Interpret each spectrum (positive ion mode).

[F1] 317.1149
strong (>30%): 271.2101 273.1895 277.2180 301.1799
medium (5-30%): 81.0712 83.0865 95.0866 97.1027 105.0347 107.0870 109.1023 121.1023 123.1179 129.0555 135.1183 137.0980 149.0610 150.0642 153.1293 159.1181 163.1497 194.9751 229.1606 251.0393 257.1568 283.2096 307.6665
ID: Best ion formula, uncertain: C15H22ClO5+. This spectrum alone may not be enough to confirm it. It comes off at 325 s.

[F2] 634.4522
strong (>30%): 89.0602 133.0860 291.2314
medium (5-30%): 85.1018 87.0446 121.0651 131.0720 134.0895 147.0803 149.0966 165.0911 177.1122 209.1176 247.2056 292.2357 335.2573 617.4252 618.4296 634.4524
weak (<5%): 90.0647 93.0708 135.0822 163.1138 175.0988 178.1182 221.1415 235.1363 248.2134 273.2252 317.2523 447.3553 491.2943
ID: Tentatively Nonoxynol-9, CCCCCCCCCc1ccc(OCCOCCOCCOCCOCCOCCOCCOCCOCCO)cc1 (C33H60O10, [M+NH4]+). Likely class: Phenol ethers. Confidence 0.53. It comes off at 326 s.
Annotated peaks: 85.1018: C6H13+; 87.0446: C4H7O2+; 89.0602: C4H9O2+; 121.0651: C8H9O+; 133.0860: C6H13O3+; 147.0803: C10H11O+; 149.0966: C10H13O+; 165.0911: C10H13O2+; 177.1122: C8H17O4+; 209.1176: C12H17O3+; 247.2056: C17H27O+; 634.4524: C33H64NO10+ precursor
Structure candidates for C33H60O10 [M+NH4]+, most likely first: 0.53 Nonoxynol-9, CCCCCCCCCc1ccc(OCCOCCOCCOCCOCCOCCOCCOCCOCCO)cc1; 0.07 CCC(C)CCC(CC)c1ccc(OCCOCCOCCOCCOCCOCCOCCOCCOCCO)cc1; 0.06 CCC(C)CC(C)(CC)c1ccc(OCCOCCOCCOCCOCCOCCOCCOCCOCCO)cc1; 0.05 CCCCCCC(C)(C)c1ccc(OCCOCCOCCOCCOCCOCCOCCOCCOCCO)cc1; 0.29 none of these

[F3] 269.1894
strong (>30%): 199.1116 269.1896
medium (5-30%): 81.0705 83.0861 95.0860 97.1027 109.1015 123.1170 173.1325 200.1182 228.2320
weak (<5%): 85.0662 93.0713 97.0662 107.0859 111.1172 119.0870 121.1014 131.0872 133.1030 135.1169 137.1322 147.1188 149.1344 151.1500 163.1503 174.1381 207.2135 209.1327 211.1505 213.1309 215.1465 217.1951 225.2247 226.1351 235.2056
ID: Best ion formula, uncertain: C19H25O+. This scan alone may not settle the call. Confidence 0.64. It comes off at 326 s.
Annotated peaks: 81.0705: C6H9+; 83.0861: C6H11+; 95.0860: C7H11+; 107.0859: C8H11+; 109.1015: C8H13+; 111.1172: C8H15+; 121.1014: C9H13+; 123.1170: C9H15+; 135.1169: C10H15+; 137.1322: C10H17+; 173.1325: C13H17+ (loss of C6H8O); 199.1116: C14H15O+ (loss of C5H10); 209.1327: C16H17+ (loss of C3H8O); 269.1896: C19H25O+ precursor

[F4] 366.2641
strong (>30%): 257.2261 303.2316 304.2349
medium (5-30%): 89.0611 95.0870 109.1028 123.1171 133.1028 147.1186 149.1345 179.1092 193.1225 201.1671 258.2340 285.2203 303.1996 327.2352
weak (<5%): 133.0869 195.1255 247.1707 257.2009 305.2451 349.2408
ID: C21H36NO4+; most likely C21H32O4 as [M+NH4]+. No structure assigned. It comes off at 327 s.

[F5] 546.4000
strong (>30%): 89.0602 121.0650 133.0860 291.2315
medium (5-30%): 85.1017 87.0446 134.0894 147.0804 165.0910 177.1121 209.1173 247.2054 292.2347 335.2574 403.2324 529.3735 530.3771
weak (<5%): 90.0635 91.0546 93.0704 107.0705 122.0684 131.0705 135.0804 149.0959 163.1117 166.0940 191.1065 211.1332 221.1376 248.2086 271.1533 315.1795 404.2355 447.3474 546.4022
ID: [M+NH4]+ of C29H52O8; a weak lead is CCCCCCCCCc1ccc(OCCOCCOCCOCCOCCOCCOCCO)cc1 or something close to it. Likely class: Benzene and substituted derivatives. Confidence 0.52. It comes off at 327 s.
Annotated peaks: 85.1017: C6H13+; 87.0446: C4H7O2+; 121.0650: C8H9O+; 131.0705: C6H11O3+; 147.0804: C10H11O+; 149.0959: C10H13O+; 163.1117: C11H15O+; 165.0910: C10H13O2+; 209.1173: C12H17O3+; 529.3735: C29H53O8+ (loss of NH3); 546.4022: C29H56NO8+ precursor
Structure candidates for C29H52O8 [M+NH4]+, most likely first: 0.22 CCCCCCCCCc1ccc(OCCOCCOCCOCCOCCOCCOCCO)cc1; 0.18 CCCCCCC(C)(C)c1ccc(OCCOCCOCCOCCOCCOCCOCCO)cc1; 0.60 none of these

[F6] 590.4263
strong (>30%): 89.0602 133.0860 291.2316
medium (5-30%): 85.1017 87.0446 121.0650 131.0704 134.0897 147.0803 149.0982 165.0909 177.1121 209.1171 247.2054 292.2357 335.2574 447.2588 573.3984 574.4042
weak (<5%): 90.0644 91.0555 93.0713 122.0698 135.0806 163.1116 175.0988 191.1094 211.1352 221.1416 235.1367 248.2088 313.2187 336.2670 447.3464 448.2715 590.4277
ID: [M+NH4]+ of C31H56O9; a weak lead is CCCCCCCCCc1ccc(OCCOCCOCCOCCOCCOCCOCCOCCO)cc1 or something close to it. Confidence 0.52. It comes off at 327 s.
Annotated peaks: 85.1017: C6H13+; 87.0446: C4H7O2+; 121.0650: C8H9O+; 131.0704: C6H11O3+; 135.0806: C9H11O+; 147.0803: C10H11O+; 165.0909: C10H13O2+; 209.1171: C12H17O3+; 590.4277: C31H60NO9+ precursor
Structure candidates for C31H56O9 [M+NH4]+, most likely first: 0.30 CCCCCCCCCc1ccc(OCCOCCOCCOCCOCCOCCOCCOCCO)cc1; 0.20 CCCCCCC(C)(C)c1ccc(OCCOCCOCCOCCOCCOCCOCCOCCO)cc1; 0.50 none of these

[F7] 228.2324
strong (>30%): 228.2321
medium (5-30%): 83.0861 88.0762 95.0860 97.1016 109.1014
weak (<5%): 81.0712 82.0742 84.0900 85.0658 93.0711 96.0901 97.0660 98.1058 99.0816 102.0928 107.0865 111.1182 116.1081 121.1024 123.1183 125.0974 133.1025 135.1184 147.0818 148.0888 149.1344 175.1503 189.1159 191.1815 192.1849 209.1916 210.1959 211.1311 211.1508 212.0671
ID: C14H30NO+; most likely C14H29NO as [M+H]+. No structure assigned. Confidence 0.88. It comes off at 327 s.
Annotated peaks: 83.0861: C6H11+; 85.0658: C5H9O+; 88.0762: C4H10NO+; 93.0711: C7H9+; 95.0860: C7H11+; 97.0660: C6H9O+; 97.1016: C7H13+; 99.0816: C6H11O+; 107.0865: C8H11+; 109.1014: C8H13+; 111.1182: C8H15+; 116.1081: C6H14NO+; 121.1024: C9H13+; 125.0974: C8H13O+; 228.2321: C14H30NO+ precursor
Structure candidates for C14H29NO [M+H]+, most likely first: 0.15 Tetradecanamide, CCCCCCCCCCCCCC(N)=O; 0.85 none of these

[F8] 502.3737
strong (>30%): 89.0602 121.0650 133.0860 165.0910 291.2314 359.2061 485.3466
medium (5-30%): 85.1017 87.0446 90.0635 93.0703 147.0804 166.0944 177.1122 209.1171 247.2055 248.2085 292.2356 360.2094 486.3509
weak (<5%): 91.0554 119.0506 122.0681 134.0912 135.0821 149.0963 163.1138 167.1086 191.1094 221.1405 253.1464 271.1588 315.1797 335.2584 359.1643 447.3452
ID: [M+NH4]+ of C27H48O7; a weak lead is CCCCCCCCCc1ccc(OCCOCCOCCOCCOCCOCCO)cc1 or something close to it. Confidence 0.51. It comes off at 328 s.
Annotated peaks: 85.1017: C6H13+; 87.0446: C4H7O2+; 93.0703: C7H9+; 121.0650: C8H9O+; 147.0804: C10H11O+; 149.0963: C10H13O+; 165.0910: C10H13O2+; 209.1171: C12H17O3+; 247.2055: C17H27O+
Structure candidates for C27H48O7 [M+NH4]+, most likely first: 0.21 CCCCCCC(C)(C)c1ccc(OCCOCCOCCOCCOCCOCCO)cc1; 0.14 CCCCCCCCCc1ccc(OCCOCCOCCOCCOCCOCCO)cc1; 0.65 none of these

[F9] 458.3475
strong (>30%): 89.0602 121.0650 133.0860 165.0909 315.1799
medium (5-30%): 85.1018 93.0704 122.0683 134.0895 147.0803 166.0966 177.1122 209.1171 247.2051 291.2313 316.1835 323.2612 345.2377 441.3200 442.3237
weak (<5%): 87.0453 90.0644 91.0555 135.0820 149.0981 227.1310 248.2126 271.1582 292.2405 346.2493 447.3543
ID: Composition C25H48NO6+; not identified further. Likely class: Benzene and substituted derivatives. Confidence 1.00. It comes off at 328 s.
Annotated peaks: 85.1018: C6H13+; 93.0704: C7H9+; 121.0650: C8H9O+; 147.0803: C10H11O+; 165.0909: C10H13O2+; 209.1171: C12H17O3+

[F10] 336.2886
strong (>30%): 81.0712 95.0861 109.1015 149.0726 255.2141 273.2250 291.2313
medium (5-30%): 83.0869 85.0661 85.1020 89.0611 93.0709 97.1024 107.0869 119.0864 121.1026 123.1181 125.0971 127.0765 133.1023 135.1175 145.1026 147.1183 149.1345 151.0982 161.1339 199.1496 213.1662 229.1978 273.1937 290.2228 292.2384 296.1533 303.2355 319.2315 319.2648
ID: Precursor loses C2H7N to 291.2313. Small ions: 151.0982 C7H11N4+, 135.1175 C10H15+, 119.0864 C9H11+, 109.1015 C8H13+, 95.0861 C7H11+. It comes off at 328 s.

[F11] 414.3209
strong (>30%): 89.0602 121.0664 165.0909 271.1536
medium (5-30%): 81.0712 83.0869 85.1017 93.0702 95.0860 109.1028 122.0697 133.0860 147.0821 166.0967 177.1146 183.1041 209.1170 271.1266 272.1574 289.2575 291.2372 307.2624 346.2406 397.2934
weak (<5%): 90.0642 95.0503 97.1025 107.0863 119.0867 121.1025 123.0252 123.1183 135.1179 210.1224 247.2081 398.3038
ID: Composition C23H44NO5+; not identified further. It comes off at 329 s.

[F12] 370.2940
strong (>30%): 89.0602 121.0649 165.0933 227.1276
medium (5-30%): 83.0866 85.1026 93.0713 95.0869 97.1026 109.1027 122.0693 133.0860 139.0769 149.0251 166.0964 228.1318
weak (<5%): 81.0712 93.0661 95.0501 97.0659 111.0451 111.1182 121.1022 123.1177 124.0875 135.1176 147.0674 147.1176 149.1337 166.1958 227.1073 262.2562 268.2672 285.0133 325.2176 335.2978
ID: Small ions: 133.0860 C6H13O3+, 121.0649 C8H9O+, 89.0602 C4H9O2+. It comes off at 329 s.

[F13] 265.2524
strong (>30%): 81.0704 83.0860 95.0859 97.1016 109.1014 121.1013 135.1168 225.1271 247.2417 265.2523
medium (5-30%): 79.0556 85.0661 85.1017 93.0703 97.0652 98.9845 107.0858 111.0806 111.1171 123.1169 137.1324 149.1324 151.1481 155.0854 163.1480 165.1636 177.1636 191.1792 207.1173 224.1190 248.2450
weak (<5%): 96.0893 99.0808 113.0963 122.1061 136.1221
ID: Composition C18H33O+; not identified further. Likely class: Fatty Acyls. Confidence 1.00. It comes off at 329 s.
Annotated peaks: 81.0704: C6H9+; 83.0860: C6H11+; 85.1017: C6H13+; 93.0703: C7H9+; 95.0859: C7H11+; 97.0652: C6H9O+; 97.1016: C7H13+; 99.0808: C6H11O+; 107.0858: C8H11+; 109.1014: C8H13+; 111.0806: C7H11O+; 111.1171: C8H15+; 113.0963: C7H13O+; 121.1013: C9H13+; 123.1169: C9H15+; 135.1168: C10H15+; 137.1324: C10H17+; 149.1324: C11H17+; 151.1481: C11H19+; 163.1480: C12H19+; 165.1636: C12H21+; 177.1636: C13H21+ (loss of C5H12O); 191.1792: C14H23+ (loss of C4H10O); 265.2523: C18H33O+ precursor

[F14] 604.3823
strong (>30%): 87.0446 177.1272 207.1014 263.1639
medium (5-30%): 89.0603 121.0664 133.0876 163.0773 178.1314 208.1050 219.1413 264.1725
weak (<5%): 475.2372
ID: [M+NH4]+ of C34H50O8, probably Cc1cc(CCC(=O)OCCOCCOCCOC(=O)CCc2cc(C)c(O)c(C(C)(C)C)c2)cc(C(C)(C)C)c1O. Likely class: Benzene and substituted derivatives. Confidence 0.85. It comes off at 330 s.
Annotated peaks: 87.0446: C4H7O2+; 177.1272: C12H17O+; 207.1014: C12H15O3+; 264.1725: C16H24O3+•
Structure candidates for C34H50O8 [M+NH4]+, most likely first: 0.85 Cc1cc(CCC(=O)OCCOCCOCCOC(=O)CCc2cc(C)c(O)c(C(C)(C)C)c2)cc(C(C)(C)C)c1O; 0.15 none of these

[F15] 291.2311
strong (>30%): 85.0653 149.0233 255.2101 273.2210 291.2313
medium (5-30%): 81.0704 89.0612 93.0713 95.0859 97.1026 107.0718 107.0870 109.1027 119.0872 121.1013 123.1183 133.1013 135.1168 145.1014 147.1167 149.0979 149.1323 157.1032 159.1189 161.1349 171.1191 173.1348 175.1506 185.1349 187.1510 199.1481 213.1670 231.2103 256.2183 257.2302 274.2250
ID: Best ion formula, uncertain: C17H32NaO2+. It comes off at 330 s.

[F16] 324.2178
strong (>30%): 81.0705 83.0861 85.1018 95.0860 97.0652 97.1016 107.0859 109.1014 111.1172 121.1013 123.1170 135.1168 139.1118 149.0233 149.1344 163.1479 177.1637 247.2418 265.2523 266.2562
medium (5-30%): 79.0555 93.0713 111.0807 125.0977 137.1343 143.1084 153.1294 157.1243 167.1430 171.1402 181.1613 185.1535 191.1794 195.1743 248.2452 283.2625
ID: C18H30NO4+; most likely C18H26O4 as [M+NH4]+. No structure assigned. Confidence 0.92. It comes off at 330 s.
Annotated peaks: 81.0705: C6H9+; 83.0861: C6H11+; 85.1018: C6H13+; 95.0860: C7H11+; 97.0652: C6H9O+; 97.1016: C7H13+; 107.0859: C8H11+; 109.1014: C8H13+; 111.0807: C7H11O+; 111.1172: C8H15+; 121.1013: C9H13+; 123.1170: C9H15+; 135.1168: C10H15+; 139.1118: C9H15O+; 149.0233: C8H5O3+; 163.1479: C12H19+; 167.1430: C11H19O+; 177.1637: C13H21+; 185.1535: C11H21O2+; 191.1794: C14H23+; 195.1743: C13H23O+

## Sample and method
Listed for the study as a whole: Homo sapiens, environmental samples
MS platform: Orbitrap (Q-Exactive)
Study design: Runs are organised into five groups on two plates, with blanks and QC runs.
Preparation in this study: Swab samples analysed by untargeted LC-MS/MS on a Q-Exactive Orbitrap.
Sample: material: swab
Repository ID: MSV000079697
